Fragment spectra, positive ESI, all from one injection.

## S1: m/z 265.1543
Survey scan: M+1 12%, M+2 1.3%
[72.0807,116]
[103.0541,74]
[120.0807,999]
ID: Assigned ions: 120.0807 C8H10N+, 103.0541 C8H7+, 72.0807 C4H10N+. [M+H]+ of C14H20N2O3; probably Phenylalanylvaline, CC(C)C(NC(=O)C(N)Cc1ccccc1)C(=O)O or a near isomer. Class: Carboxylic acids and derivatives. It comes off at 2.3 min. CE 50.
Ranked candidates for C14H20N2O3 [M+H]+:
  Phenylalanylvaline, CC(C)C(NC(=O)C(N)Cc1ccccc1)C(=O)O 0.79
  something else 0.21

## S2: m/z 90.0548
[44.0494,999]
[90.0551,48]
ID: Likely formula C3H7NO2 ([M+H]+, ion C3H8NO2+). This scan alone may not settle the call. It comes off at 2.3 min. CE 50.
Ranked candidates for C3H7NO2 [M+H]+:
  Alanine, CC(N)C(=O)O 0.31
  Sarcosine, CNCC(=O)O 0.03
  beta-Alanine, NCCC(=O)O 0.03
  something else 0.63

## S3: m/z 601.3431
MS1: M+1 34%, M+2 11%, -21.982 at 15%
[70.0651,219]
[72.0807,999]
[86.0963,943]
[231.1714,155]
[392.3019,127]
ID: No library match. Formula: undetermined. Low-mass fragments fit 86.0963 C5H12N+, 72.0807 C4H10N+, 70.0651 C4H8N+. Commonly read as 86.0963 (leucine or isoleucine immonium), 70.0651 (proline immonium), though other structures fit. It comes off at 2.3 min. CE 50.

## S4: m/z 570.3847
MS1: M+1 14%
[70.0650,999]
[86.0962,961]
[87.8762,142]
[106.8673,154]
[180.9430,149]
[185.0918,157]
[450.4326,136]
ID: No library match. Formula: undetermined. Low-mass fragments fit 86.0962 C5H12N+, 70.0650 C4H8N+. Commonly read as 86.0962 (leucine or isoleucine immonium), 70.0650 (proline immonium), though other structures fit. It comes off at 2.3 min. CE 50.

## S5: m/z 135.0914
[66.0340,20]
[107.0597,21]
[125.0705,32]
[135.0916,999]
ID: Assigned ions: 107.0597 C6H7N2+, 66.0340 C4H4N+. Ion formula C8H11N2+; adduct and structure open. It comes off at 2.3 min. CE 50.

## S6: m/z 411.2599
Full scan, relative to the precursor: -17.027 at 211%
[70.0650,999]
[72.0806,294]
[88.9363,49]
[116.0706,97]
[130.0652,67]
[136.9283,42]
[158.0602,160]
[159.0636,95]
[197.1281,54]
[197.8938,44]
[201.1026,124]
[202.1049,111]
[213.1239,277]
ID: Fragments: 213.1239 C10H17N2O3+, 158.0602 C10H8NO+, 72.0806 C4H10N+, 70.0650 C4H8N+. [M+H]+ of C20H34N4O5; a weak lead is CC(C)C(N)C(=O)NC(C(=O)N1CCCC1C(=O)N1CCCC1C(=O)O)C(C)C or something close to it. Class: Polypeptides. It comes off at 2.4 min. CE 50.
Ranked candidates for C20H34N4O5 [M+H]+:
  CC(C)C(N)C(=O)NC(C(=O)N1CCCC1C(=O)N1CCCC1C(=O)O)C(C)C 0.64
  Pro-Val-Val-Pro, CC(C)C(NC(=O)C1CCCN1)C(=O)NC(C(=O)N1CCCC1C(=O)O)C(C)C 0.03
  something else 0.33

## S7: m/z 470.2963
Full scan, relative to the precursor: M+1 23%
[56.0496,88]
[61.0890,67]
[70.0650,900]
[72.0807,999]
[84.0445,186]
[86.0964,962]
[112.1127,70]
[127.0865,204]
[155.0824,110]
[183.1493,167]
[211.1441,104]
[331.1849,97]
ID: Likely formula C22H39N5O6 ([M+H]+, ion C22H40N5O6+). Class: Polypeptides. This scan alone may not settle the call. It comes off at 2.4 min. CE 50.
Ranked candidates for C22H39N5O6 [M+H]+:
  CC(C)C(NC(=O)C(NC(=O)C(NC(=O)C1CCCN1C(=O)CN)C(C)C)C(C)C)C(=O)O (in silico) 0.19
  something else 0.81

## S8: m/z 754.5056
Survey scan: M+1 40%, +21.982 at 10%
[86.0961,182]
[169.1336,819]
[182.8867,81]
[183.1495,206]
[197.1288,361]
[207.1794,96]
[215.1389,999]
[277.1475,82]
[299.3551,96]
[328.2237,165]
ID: Best ion formula, uncertain: C37H68N7O9+. It comes off at 2.4 min. CE 50.

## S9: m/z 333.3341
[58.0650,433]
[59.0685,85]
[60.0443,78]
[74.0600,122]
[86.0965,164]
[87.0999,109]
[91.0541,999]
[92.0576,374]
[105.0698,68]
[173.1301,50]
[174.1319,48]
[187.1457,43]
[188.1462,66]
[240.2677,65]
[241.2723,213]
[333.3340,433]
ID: [M]+ of C23H42N; probably Benzyl-dimethyl-tetradecylammonium, CCCCCCCCCCCCCC[N+](C)(C)Cc1ccccc1 or a near isomer. Class: Benzene and substituted derivatives. The selected precursor is its M+1 isotope peak. The spectrum may be mixed. It comes off at 2.4 min. CE 50.

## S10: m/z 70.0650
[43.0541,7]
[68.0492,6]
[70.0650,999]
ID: Ion formula C4H8N+; adduct and structure open. It comes off at 2.4 min. CE 50.

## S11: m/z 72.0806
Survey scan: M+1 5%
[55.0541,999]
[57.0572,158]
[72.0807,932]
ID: Ion formula C4H10N+; adduct and structure open. Possibly formed in the source. It comes off at 2.4 min. CE 50.

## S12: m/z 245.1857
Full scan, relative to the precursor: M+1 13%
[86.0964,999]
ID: [M+H]+ of C12H24N2O3; a weak lead is H-Leu-Ile-OH, CCC(C)C(NC(=O)C(N)CC(C)C)C(=O)O or something close to it. Class: Carboxylic acids and derivatives. It comes off at 2.4 min. CE 50.
Ranked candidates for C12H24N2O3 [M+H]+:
  Isoleucylisoleucine, CCC(C)C(N)C(=O)NC(C(=O)O)C(C)CC 0.06
  Leucylleucine, CC(C)CC(N)C(=O)NC(CC(C)C)C(=O)O 0.05
  H-Leu-Ile-OH, CCC(C)C(NC(=O)C(N)CC(C)C)C(=O)O 0.05
  H-Ile-Leu-OH, CCC(C)C(N)C(=O)NC(CC(C)C)C(=O)O 0.04
  something else 0.80

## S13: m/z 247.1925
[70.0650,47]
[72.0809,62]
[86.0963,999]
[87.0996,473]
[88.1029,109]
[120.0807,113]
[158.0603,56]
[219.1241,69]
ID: [M+H]+ of C12H24N2O3; a weak lead is H-Leu-Ile-OH, CCC(C)C(NC(=O)C(N)CC(C)C)C(=O)O or something close to it. Class: Carboxylic acids and derivatives. The selected precursor is its M+2 isotope peak. The spectrum may be mixed. It comes off at 2.4 min. CE 50.

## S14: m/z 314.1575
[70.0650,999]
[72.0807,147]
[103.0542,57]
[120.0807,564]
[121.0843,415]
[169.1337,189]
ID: [M+H]+ of C18H20N2O3; a weak lead is Phe-Phe, NC(Cc1ccccc1)C(=O)NC(Cc1ccccc1)C(=O)O or something close to it. The selected precursor is its M+1 isotope peak. The spectrum may be mixed. It comes off at 2.4 min. CE 50.

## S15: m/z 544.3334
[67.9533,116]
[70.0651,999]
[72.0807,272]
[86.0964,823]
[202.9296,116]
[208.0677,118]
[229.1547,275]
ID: Best ion formula, uncertain: C25H46N5O8+. The spectrum may be mixed. It comes off at 2.4 min. CE 50.

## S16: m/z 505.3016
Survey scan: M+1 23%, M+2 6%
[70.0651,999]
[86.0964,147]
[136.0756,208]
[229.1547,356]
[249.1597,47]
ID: [M+H]+ of C26H40N4O6; a weak lead is CCC(C)C(NC(=O)C1CCCN1C(=O)C(NC(=O)C(N)Cc1ccc(O)cc1)C(C)CC)C(=O)O or something close to it. It comes off at 2.4 min. CE 50.

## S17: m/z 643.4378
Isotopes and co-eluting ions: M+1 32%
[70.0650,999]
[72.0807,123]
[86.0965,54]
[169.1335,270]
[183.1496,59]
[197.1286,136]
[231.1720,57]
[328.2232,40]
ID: Main product ions: 197.1286 C10H17N2O2+, 183.1496 C10H19N2O+, 169.1335 C9H17N2O+, 86.0965 C5H12N+, 72.0807 C4H10N+, 70.0650 C4H8N+. Best ion formula, uncertain: C31H59N6O8+. It comes off at 2.4 min. CE 50.

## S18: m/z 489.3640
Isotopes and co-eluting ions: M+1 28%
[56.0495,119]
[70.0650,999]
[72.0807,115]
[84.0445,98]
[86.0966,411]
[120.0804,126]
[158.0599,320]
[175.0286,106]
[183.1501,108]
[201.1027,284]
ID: Best ion formula, uncertain: C24H49N4O6+. This ion alone may not settle the call. It comes off at 2.4 min. CE 50.

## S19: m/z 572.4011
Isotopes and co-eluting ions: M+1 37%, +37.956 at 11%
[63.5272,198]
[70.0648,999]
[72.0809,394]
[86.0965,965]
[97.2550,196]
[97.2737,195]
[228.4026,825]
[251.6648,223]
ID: Best ion formula, uncertain: C28H54N5O7+. This scan alone may not settle the call. It comes off at 2.4 min. CE 50.

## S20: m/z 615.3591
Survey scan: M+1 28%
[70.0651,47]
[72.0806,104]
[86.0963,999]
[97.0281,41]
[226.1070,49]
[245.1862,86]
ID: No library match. Formula candidates: C29H51N4O10+ (score 0.47, explains 83%). Low-mass fragments fit 86.0963 C5H12N+, 72.0806 C4H10N+. Commonly read as 86.0963 (leucine or isoleucine immonium), though other structures fit. It comes off at 2.5 min. CE 50.

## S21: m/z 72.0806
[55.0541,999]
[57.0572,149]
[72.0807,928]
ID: Ion formula C4H10N+; adduct and structure open. Possibly formed in the source. It comes off at 2.5 min. CE 50.

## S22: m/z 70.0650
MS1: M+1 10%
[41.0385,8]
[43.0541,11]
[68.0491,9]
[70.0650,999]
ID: Main product ions: 43.0541 C3H7+, 41.0385 C3H5+. Ion formula C4H8N+; adduct and structure open. It comes off at 2.5 min. CE 50.

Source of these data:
Mass spectrometer: Thermo Orbitrap Exploris 240
Run type: pooled QC
Sample metadata: material: Bacterial cells
Data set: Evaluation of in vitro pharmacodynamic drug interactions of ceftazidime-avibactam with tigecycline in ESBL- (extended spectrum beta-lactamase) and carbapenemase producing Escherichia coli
